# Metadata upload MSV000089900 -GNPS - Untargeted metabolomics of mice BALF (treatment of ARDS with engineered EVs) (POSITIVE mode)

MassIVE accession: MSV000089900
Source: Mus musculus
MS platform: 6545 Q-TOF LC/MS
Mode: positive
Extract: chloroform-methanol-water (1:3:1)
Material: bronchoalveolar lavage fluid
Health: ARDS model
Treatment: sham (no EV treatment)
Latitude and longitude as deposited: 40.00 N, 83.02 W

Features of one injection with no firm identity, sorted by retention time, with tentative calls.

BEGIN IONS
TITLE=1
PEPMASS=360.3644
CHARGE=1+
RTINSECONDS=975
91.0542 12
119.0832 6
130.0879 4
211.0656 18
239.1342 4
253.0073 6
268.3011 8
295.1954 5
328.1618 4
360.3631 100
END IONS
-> Best ion formula, uncertain: C25H46N+.

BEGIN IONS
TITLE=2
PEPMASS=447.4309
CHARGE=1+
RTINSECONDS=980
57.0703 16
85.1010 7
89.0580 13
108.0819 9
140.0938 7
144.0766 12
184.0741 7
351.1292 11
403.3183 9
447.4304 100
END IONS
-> No formula scored well. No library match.

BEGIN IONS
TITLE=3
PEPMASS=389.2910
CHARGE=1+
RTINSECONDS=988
57.0699 100 C4H9+
71.0839 5
83.0479 6
99.1156 17
145.1236 5 C8H17O2+
245.1759 55 C13H25O4+
263.1810 5
267.1673 4
END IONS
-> Best ion formula, uncertain: C21H41O6+.
Ranked candidates for C21H40O6 [M+H]+: CCCCC(CC)C(=O)OCC(CO)(CO)COC(=O)C(CC)CCCC (0.14); CCCC(CCC)C(=O)OCC(CO)(CO)COC(=O)C(CCC)CCC (0.08); [2,2-bis(hydroxymethyl)-3-octanoyloxypropyl] octanoate, CCCCCCCC(=O)OCC(CO)(CO)COC(=O)CCCCCCC (0.08); something else (0.70)
